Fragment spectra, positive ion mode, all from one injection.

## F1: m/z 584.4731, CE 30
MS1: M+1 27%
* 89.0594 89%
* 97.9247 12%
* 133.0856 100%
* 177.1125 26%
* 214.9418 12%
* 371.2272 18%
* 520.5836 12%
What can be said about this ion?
Tentatively CCCCCCCCCCCCCCOCCOCCOCCOCCOCCOCCOCCOCCO or a related isomer (C30H62O9, [M+NH4]+). Likely class: Organooxygen compounds. Confidence 0.60. Elutes at 1336 s.
Chance of each structure for C30H62O9 [M+NH4]+: 0.60 CCCCCCCCCCCCCCOCCOCCOCCOCCOCCOCCOCCOCCO; 0.40 none of these
Fragment ions: 371.2272 = C16H35O9+; 177.1125 = C8H17O4+; 133.0856 = C6H13O3+; 89.0594 = C4H9O2+

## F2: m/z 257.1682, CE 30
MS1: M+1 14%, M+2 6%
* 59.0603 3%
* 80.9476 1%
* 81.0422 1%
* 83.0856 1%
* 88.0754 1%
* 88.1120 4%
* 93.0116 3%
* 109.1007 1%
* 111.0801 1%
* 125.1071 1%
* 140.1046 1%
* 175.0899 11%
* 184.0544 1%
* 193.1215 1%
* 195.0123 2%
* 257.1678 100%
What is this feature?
Ion C13H25N2OS+, likely [M+H]+ of C13H24N2OS; structure open. Confidence 0.70. Elutes at 1337 s.
Fragment ions: 257.1678 = C13H25N2OS+ (precursor); 175.0899 = C7H15N2OS+; 125.1071 = C7H13N2+; 111.0801 = C7H11O+; 109.1007 = C8H13+; 88.1120 = C5H14N+; 88.0754 = C4H10NO+; 83.0856 = C6H11+; 59.0603 = C2H7N2+

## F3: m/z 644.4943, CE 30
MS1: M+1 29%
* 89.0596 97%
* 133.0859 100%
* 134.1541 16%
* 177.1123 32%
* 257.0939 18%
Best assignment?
Tentatively CCCCCCCCCCCCOCCOCCOCCOCCOCCOCCOCCOCCOCCOCCO or a related isomer (C32H66O11, [M+NH4]+). Likely class: Organooxygen compounds. Confidence 0.52. Elutes at 1337 s.
Chance of each structure for C32H66O11 [M+NH4]+: 0.52 CCCCCCCCCCCCOCCOCCOCCOCCOCCOCCOCCOCCOCCOCCO; 0.08 CCCCCCOCCOCCOCCOCCOCCOCCOCCOCCOCCOCCOCCCCCC; 0.40 none of these
Fragment ions: 177.1123 = C8H17O4+; 133.0859 = C6H13O3+; 89.0596 = C4H9O2+

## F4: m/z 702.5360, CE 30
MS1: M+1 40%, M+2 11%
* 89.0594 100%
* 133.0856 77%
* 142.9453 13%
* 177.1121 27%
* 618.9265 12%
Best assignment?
Ion C35H76NO12+, likely [M+NH4]+ of C35H72O12; structure open. Likely class: Organooxygen compounds. Confidence 0.81. Elutes at 1337 s.
Chance of each structure for C35H72O12 [M+NH4]+: 0.49 CCCCCCCCCCCCCOCCOCCOCCOCCOCCOCCOCCOCCOCCOCCOCCO; 0.03 CC(C)CCCCCCCCCCOCCOCCOCCOCCOCCOCCOCCOCCOCCOCCOCCO; 0.48 none of these
Fragment ions: 177.1121 = C8H17O4+; 133.0856 = C6H13O3+; 89.0594 = C4H9O2+

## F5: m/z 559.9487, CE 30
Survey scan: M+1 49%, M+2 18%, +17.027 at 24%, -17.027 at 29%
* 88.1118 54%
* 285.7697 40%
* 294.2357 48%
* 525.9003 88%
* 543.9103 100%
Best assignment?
Reads as inorganic or metal-containing ion. Confidence 0.65. Elutes at 1337 s.

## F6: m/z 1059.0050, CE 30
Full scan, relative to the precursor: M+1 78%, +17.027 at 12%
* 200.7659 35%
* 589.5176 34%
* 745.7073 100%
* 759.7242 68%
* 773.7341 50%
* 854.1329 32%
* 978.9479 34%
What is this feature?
Ion C68H132NO6+, likely [M+NH4]+ of C68H128O6; structure open. Elutes at 1337 s.

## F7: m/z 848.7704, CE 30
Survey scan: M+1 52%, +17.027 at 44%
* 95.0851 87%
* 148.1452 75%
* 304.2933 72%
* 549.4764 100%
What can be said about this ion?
Ion formula probably C53H102NO6+. Elutes at 1336 s.

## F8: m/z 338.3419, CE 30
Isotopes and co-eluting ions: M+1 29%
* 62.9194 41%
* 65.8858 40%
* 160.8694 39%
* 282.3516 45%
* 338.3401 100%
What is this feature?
Ion formula probably C22H44NO+. This scan alone may not settle the call. Much of the strong signal is not assigned to this ion. Elutes at 1338 s.

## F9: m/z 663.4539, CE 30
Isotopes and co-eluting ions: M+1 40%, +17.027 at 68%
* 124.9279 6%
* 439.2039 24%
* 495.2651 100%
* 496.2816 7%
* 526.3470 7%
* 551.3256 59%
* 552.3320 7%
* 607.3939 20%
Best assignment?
[M+H]+ of C42H63O4P, probably Tris(2,4-di-tert-butylphenyl)phosphate, CC(C)(C)c1ccc(OP(=O)(Oc2ccc(C(C)(C)C)cc2C(C)(C)C)Oc2ccc(C(C)(C)C)cc2C(C)(C)C)c(C(C)(C)C)c1. Elutes at 1339 s.

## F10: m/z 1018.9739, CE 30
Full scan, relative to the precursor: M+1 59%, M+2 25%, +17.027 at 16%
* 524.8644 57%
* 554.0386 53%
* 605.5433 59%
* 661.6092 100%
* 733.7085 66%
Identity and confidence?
Ion formula probably C65H128NO6+. Elutes at 1336 s.

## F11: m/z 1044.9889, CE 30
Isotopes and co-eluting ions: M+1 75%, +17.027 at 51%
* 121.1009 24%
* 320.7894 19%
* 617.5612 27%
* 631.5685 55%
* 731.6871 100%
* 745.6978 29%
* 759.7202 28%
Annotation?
Composition C67H130NO6+; not identified further. Elutes at 1335 s.

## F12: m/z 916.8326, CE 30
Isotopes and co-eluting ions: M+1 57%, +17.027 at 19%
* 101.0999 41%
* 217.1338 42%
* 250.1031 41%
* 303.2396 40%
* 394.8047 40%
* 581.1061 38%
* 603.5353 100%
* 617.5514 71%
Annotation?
Ion formula probably C58H110NO6+. Elutes at 1336 s.

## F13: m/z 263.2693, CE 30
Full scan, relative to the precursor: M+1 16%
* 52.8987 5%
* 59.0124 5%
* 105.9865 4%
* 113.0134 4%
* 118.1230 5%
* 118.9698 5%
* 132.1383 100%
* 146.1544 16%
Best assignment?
Ion formula probably C14H35N2O2+. This scan alone may not settle the call. Confidence 0.73. Elutes at 1338 s.
Fragment ions: 146.1544 = C8H20NO+; 132.1383 = C7H18NO+; 118.1230 = C6H16NO+; 59.0124 = C2H3O2+

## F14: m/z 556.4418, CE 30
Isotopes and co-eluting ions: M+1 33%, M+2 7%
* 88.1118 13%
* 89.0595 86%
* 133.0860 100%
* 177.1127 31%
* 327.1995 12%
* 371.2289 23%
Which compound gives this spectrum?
Likely Octaethylene glycol monododecyl ether, CCCCCCCCCCCCOCCOCCOCCOCCOCCOCCOCCOCCO or a close isomer (C28H58O9, [M+NH4]+). Likely class: Organooxygen compounds. Confidence 0.75. Elutes at 1335 s.
Chance of each structure for C28H58O9 [M+NH4]+: 0.75 Octaethylene glycol monododecyl ether, CCCCCCCCCCCCOCCOCCOCCOCCOCCOCCOCCOCCO; 0.25 none of these
Fragment ions: 177.1127 = C8H17O4+; 133.0860 = C6H13O3+; 89.0595 = C4H9O2+

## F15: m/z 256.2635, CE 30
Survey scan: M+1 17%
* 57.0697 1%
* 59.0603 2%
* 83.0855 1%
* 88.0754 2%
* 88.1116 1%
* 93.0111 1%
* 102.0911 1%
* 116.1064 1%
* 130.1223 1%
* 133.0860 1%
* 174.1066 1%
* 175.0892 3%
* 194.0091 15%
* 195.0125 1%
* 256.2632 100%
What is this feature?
Ion formula probably C16H34NO+. Elutes at 1337 s.

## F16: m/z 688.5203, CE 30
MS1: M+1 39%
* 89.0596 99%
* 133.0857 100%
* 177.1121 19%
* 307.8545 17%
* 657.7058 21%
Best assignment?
Tentatively CCCCCCCCCCCCOCCOCCOCCOCCOCCOCCOCCOCCOCCOCCOCCO or a related isomer (C34H70O12, [M+NH4]+). Likely class: Organooxygen compounds. Confidence 0.68. Elutes at 1336 s.
Chance of each structure for C34H70O12 [M+NH4]+: 0.68 CCCCCCCCCCCCOCCOCCOCCOCCOCCOCCOCCOCCOCCOCCOCCO; 0.32 none of these
Fragment ions: 177.1121 = C8H17O4+; 133.0857 = C6H13O3+; 89.0596 = C4H9O2+

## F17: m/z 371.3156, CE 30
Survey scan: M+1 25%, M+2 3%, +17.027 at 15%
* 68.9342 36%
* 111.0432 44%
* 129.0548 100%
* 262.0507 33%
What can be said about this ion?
Ion formula probably C22H43O4+. Confidence 0.79. Elutes at 1337 s.
Fragment ions: 129.0548 = C6H9O3+; 111.0432 = C6H7O2+

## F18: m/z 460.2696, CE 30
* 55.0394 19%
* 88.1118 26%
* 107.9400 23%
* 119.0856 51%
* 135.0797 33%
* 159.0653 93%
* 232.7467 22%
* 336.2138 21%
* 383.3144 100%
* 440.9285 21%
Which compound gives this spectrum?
Small ions: 159.0653 C7H11O4+, 135.0797 C9H11O+, 119.0856 C9H11+, 88.1118 C5H14N+. Formula: undetermined. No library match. The spectrum may be mixed. Elutes at 1338 s.

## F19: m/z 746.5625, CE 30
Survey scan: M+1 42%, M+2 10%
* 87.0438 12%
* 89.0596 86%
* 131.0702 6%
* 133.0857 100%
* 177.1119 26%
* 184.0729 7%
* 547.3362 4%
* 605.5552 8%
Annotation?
Ion formula probably C37H80NO13+. Likely class: Organooxygen compounds. Confidence 0.66. Elutes at 1339 s.
Chance of each structure for C37H76O13 [M+NH4]+: 0.16 CCCCCCCCCCCCCOCCOCCOCCOCCOCCOCCOCCOCCOCCOCCOCCOCCO; 0.06 CCCCCCCCCCCC(C)OCCOCCOCCOCCOCCOCCOCCOCCOCCOCCOCCOCCO (in silico); 0.78 none of these
Fragment ions: 177.1119 = C8H17O4+; 133.0857 = C6H13O3+; 131.0702 = C6H11O3+; 89.0596 = C4H9O2+; 87.0438 = C4H7O2+

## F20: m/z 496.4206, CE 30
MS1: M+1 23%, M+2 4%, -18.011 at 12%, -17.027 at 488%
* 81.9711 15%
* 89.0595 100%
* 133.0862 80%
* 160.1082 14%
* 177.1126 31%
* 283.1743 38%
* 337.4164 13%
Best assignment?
Ion C26H58NO7+, likely [M+NH4]+ of C26H54O7; structure open. Likely class: Organooxygen compounds. Confidence 0.90. Elutes at 1335 s.
Chance of each structure for C26H54O7 [M+NH4]+: 0.30 3,6,9,12,15,18-Hexaoxadotriacontan-1-ol, CCCCCCCCCCCCCCOCCOCCOCCOCCOCCOCCO; 0.07 CCCCCCCCCCCCC(C)OCCOCCOCCOCCOCCOCCO (in silico); 0.63 none of these
Fragment ions: 283.1743 = C12H27O7+

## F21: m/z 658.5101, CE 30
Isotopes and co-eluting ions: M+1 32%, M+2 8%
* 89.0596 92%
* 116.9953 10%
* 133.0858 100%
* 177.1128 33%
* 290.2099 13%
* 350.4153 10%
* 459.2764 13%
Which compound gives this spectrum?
Ion C33H72NO11+, likely [M+NH4]+ of C33H68O11; structure open. Likely class: Organooxygen compounds. Confidence 0.77. Elutes at 1337 s.
Chance of each structure for C33H68O11 [M+NH4]+: 0.23 C13-Alcohol-10-ethoxylate, CCCCCCCCCCCCCOCCOCCOCCOCCOCCOCCOCCOCCOCCOCCO; 0.20 CCCCCCCCCCCC(C)OCCOCCOCCOCCOCCOCCOCCOCCOCCOCCO; 0.05 CC(C)CCCCCCCCCCOCCOCCOCCOCCOCCOCCOCCOCCOCCOCCO; 0.52 none of these
Fragment ions: 133.0858 = C6H13O3+; 89.0596 = C4H9O2+

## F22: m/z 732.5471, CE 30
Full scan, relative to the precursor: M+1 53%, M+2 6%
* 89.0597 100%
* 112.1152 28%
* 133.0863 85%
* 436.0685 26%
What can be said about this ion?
Ion C36H78NO13+, likely [M+NH4]+ of C36H74O13; structure open. Confidence 0.72. Elutes at 1339 s.
Chance of each structure for C36H74O13 [M+NH4]+: 0.27 CCCCCCCCCCCCOCCOCCOCCOCCOCCOCCOCCOCCOCCOCCOCCOCCO; 0.73 none of these
Fragment ions: 133.0863 = C6H13O3+; 89.0597 = C4H9O2+

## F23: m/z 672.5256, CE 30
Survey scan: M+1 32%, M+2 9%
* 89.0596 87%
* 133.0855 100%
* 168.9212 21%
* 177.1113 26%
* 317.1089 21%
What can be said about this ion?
Ion C34H74NO11+, likely [M+NH4]+ of C34H70O11; structure open. Confidence 0.72. Elutes at 1336 s.
Chance of each structure for C34H70O11 [M+NH4]+: 0.18 CCCCCCCCCCCCCCOCCOCCOCCOCCOCCOCCOCCOCCOCCOCCO; 0.82 none of these
Fragment ions: 177.1113 = C8H17O4+; 133.0855 = C6H13O3+; 89.0596 = C4H9O2+

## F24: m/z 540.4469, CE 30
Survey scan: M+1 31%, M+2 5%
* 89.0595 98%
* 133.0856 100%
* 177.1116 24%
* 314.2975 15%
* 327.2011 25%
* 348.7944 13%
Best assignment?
Tentatively CCCCCCCCCCCCCCOCCOCCOCCOCCOCCOCCOCCO or a related isomer (C28H58O8, [M+NH4]+). Likely class: Organooxygen compounds. Confidence 0.59. Elutes at 1335 s.
Chance of each structure for C28H58O8 [M+NH4]+: 0.59 CCCCCCCCCCCCCCOCCOCCOCCOCCOCCOCCOCCO; 0.41 none of these
Fragment ions: 327.2011 = C14H31O8+

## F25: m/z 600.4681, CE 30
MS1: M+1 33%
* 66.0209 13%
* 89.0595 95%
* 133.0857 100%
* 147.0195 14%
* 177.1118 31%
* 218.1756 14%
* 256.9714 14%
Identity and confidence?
Likely Polidocanol, CCCCCCCCCCCCOCCOCCOCCOCCOCCOCCOCCOCCOCCO or a close isomer (C30H62O10, [M+NH4]+). Likely class: Organooxygen compounds. Confidence 0.85. Elutes at 1335 s.
Chance of each structure for C30H62O10 [M+NH4]+: 0.85 Polidocanol, CCCCCCCCCCCCOCCOCCOCCOCCOCCOCCOCCOCCOCCO; 0.15 none of these
Fragment ions: 218.1756 = C11H24NO3+; 177.1118 = C8H17O4+; 133.0857 = C6H13O3+; 89.0595 = C4H9O2+

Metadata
Instrument: Thermo Orbitrap ID-X Tribrid
Run details: run type: pooled QC; method: positive mode lipidomics, C18; material: Worms; chromatography: Reversed phase; Thermo Accucore Vanquish C18+ UHPLC (100 x 2.1mm, 1.5um)
Dataset: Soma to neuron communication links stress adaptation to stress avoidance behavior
